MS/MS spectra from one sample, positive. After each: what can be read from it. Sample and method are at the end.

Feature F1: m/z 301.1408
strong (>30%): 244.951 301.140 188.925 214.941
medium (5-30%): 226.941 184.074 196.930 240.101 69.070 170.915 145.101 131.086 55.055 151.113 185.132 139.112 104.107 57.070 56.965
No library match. No confident formula. Fragments with one fitting formula: 151.113 C10H15O+, 145.101 C11H13+, 139.112 C9H15O+, 131.086 C10H11+, 104.107 C5H14NO+, 69.070 C5H9+, 57.070 C4H9+, 55.055 C4H7+. tR 6.7 min.

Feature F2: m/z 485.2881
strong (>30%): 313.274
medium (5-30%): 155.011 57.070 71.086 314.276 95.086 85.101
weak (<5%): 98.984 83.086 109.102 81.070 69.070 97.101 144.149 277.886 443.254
A weak lead: LPG 16:0, C22H45O9P, [M+H]+. Confidence 0.66. tR 6.7 min.
Assigned peaks: m/z 57.070 C4H9+ | m/z 71.086 C5H11+ | m/z 85.101 C6H13+ | m/z 95.086 C7H11+ | m/z 98.984 H4O4P+ | m/z 155.011 C3H8O5P+ | m/z 313.274 C19H37O3+ (loss of C3H9O6P)

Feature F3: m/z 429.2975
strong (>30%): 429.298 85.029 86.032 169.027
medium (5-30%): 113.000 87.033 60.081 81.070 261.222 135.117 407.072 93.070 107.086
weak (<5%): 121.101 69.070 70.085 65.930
Ion formula probably C25H42NaO4+. This ion alone may not settle the call. Confidence 0.60. tR 6.7 min.
Assigned peaks: m/z 69.070 C5H9+ | m/z 81.070 C6H9+ | m/z 85.029 C4H5O2+ | m/z 93.070 C7H9+ | m/z 107.086 C8H11+ | m/z 121.101 C9H13+ | m/z 135.117 C10H15+ | m/z 261.222 C18H29O+ (loss of C7H13NaO3) | m/z 429.298 C25H42NaO4+ (precursor)

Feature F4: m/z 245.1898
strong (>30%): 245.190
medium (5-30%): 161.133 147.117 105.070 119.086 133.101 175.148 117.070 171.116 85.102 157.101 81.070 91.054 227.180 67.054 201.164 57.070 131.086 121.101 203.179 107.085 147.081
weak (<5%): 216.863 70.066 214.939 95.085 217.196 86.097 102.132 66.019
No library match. No confident formula. Precursor loses H2O to 227.180, CO to 217.196, C2H2O to 203.179. Fragments with one fitting formula: 161.133 C12H17+, 157.101 C12H13+, 147.117 C11H15+, 133.101 C10H13+, 131.086 C10H11+, 121.101 C9H13+, 119.086 C9H11+, 117.070 C9H9+, 107.085 C8H11+, 105.070 C8H9+, 95.085 C7H11+, 91.054 C7H7+, 85.102 C6H13+, 81.070 C6H9+, 67.054 C5H7+, 57.070 C4H9+. tR 6.7 min.

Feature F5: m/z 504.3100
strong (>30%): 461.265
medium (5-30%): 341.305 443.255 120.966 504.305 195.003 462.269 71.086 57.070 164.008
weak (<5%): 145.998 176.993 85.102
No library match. Formula candidates: C25H47NO7P+ 0.27. Fragments with one fitting formula: 71.086 C5H11+, 57.070 C4H9+. tR 6.8 min.

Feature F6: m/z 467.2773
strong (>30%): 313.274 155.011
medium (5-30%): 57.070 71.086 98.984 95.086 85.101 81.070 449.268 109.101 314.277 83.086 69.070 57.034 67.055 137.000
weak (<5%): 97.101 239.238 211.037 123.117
Ion formula probably C22H44O8P+. Likely class: Glycerophospholipids. Confidence 0.68. tR 6.7 min.
Assigned peaks: m/z 57.034 C3H5O+ | m/z 57.070 C4H9+ | m/z 67.055 C5H7+ | m/z 69.070 C5H9+ | m/z 71.086 C5H11+ | m/z 81.070 C6H9+ | m/z 83.086 C6H11+ | m/z 85.101 C6H13+ | m/z 95.086 C7H11+ | m/z 97.101 C7H13+ | m/z 98.984 H4O4P+ | m/z 109.101 C8H13+ | m/z 137.000 C3H6O4P+ | m/z 155.011 C3H8O5P+ | m/z 313.274 C19H37O3+ (loss of C3H7O5P) | m/z 449.268 C22H42O7P+ (loss of H2O)

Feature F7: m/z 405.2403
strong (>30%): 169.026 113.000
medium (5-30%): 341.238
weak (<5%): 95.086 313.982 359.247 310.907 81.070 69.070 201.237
Ion formula probably C25H34NaO3+. This ion alone may not settle the call. Confidence 0.80. tR 6.7 min.
Assigned peaks: m/z 169.026 C9H6NaO2+

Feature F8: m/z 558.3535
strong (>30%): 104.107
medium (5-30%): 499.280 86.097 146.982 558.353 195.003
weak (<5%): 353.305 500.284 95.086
A weak lead: LPC 19:1, C27H54NO7P, [M+Na]+. Confidence 0.50. tR 6.7 min.
Assigned peaks: m/z 86.097 C5H12N+ | m/z 104.107 C5H14NO+ | m/z 146.982 C2H5NaO4P+ | m/z 195.003 C3H9NaO6P+ | m/z 499.280 C24H45NaO7P+ (loss of C3H9N) | m/z 558.353 C27H54NNaO7P+ (precursor)

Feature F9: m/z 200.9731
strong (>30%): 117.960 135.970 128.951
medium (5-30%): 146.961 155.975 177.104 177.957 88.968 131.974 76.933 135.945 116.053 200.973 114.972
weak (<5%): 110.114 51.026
Likely inorganic or metal-containing ion. Confidence 0.80. tR 6.8 min.

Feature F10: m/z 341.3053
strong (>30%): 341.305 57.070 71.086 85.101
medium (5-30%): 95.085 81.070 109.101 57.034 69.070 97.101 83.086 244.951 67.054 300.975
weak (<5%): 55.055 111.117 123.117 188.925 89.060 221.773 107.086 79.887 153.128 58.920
Likely the lipid MG 18:0 (C21H42O4, [M+H-H2O]+). Confidence 0.81. tR 6.7 min.
Assigned peaks: m/z 55.055 C4H7+ | m/z 57.034 C3H5O+ | m/z 57.070 C4H9+ | m/z 67.054 C5H7+ | m/z 69.070 C5H9+ | m/z 71.086 C5H11+ | m/z 81.070 C6H9+ | m/z 83.086 C6H11+ | m/z 85.101 C6H13+ | m/z 95.085 C7H11+ | m/z 97.101 C7H13+ | m/z 109.101 C8H13+ | m/z 111.117 C8H15+ | m/z 123.117 C9H15+ | m/z 341.305 C21H41O3+ (precursor)

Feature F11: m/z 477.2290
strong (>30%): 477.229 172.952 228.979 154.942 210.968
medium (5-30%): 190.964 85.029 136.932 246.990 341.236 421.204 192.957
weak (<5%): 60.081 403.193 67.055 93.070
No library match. No confident formula. Fragments with one fitting formula: 85.029 C4H5O2+, 60.081 C3H10N+. tR 6.8 min.

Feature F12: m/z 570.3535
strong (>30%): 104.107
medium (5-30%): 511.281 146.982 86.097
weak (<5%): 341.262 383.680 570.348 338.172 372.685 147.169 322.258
A weak lead: LPC 20:2, C28H54NO7P, [M+Na]+. Confidence 0.53. tR 6.7 min.
Assigned peaks: m/z 86.097 C5H12N+ | m/z 104.107 C5H14NO+ | m/z 146.982 C2H5NaO4P+ | m/z 511.281 C25H45NaO7P+ (loss of C3H9N) | m/z 570.348 C28H54NNaO7P+ (precursor)

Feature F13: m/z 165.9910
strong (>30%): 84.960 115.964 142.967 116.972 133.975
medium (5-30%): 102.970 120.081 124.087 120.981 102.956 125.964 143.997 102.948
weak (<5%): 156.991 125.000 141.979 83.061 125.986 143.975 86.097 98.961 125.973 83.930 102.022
Likely inorganic or metal-containing ion. Confidence 0.80. tR 6.8 min.

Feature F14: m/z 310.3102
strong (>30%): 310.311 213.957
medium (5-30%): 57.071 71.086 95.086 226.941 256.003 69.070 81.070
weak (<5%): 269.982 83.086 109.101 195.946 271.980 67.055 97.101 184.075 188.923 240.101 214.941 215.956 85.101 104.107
Ion formula probably C20H40NO+. This scan alone may not settle the call. Confidence 0.82. tR 6.8 min.
Assigned peaks: m/z 57.071 C4H9+ | m/z 67.055 C5H7+ | m/z 69.070 C5H9+ | m/z 71.086 C5H11+ | m/z 81.070 C6H9+ | m/z 83.086 C6H11+ | m/z 85.101 C6H13+ | m/z 95.086 C7H11+ | m/z 97.101 C7H13+ | m/z 104.107 C5H14NO+ | m/z 109.101 C8H13+ | m/z 310.311 C20H40NO+ (precursor)

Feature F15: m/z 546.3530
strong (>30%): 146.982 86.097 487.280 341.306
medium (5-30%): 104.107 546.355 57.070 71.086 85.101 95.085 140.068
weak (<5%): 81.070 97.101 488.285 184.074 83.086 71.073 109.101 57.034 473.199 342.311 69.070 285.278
C26H54NNaO7P+; most likely C26H54NO7P as [M+Na]+. No structure assigned. Likely class: Glycerophospholipids. Confidence 1.00. tR 6.7 min.
Assigned peaks: m/z 57.070 C4H9+ | m/z 71.086 C5H11+ | m/z 81.070 C6H9+ | m/z 85.101 C6H13+ | m/z 86.097 C5H12N+ | m/z 95.085 C7H11+ | m/z 97.101 C7H13+ | m/z 104.107 C5H14NO+ | m/z 140.068 C5H11NNaO2+ | m/z 146.982 C2H5NaO4P+ | m/z 341.306 C21H41O3+ | m/z 487.280 C23H45NaO7P+ (loss of C3H9N) | m/z 546.355 C26H54NNaO7P+ (precursor)

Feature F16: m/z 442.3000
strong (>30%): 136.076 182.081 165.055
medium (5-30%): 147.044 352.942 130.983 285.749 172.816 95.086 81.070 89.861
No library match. No confident formula. Fragments with one fitting formula: 136.076 C8H10NO+, 95.086 C7H11+, 81.070 C6H9+. tR 6.8 min.

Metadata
Sample origin: Mus musculus
Mass spectrometer: Q Exactive
Study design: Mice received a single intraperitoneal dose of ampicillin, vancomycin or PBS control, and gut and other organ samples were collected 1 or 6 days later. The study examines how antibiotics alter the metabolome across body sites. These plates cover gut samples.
Extract: methanol-water (1:1)
Method: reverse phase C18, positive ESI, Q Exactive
Study: ABX 3D Mouse Plates 1-16
Tags: 3DMouse
Accession: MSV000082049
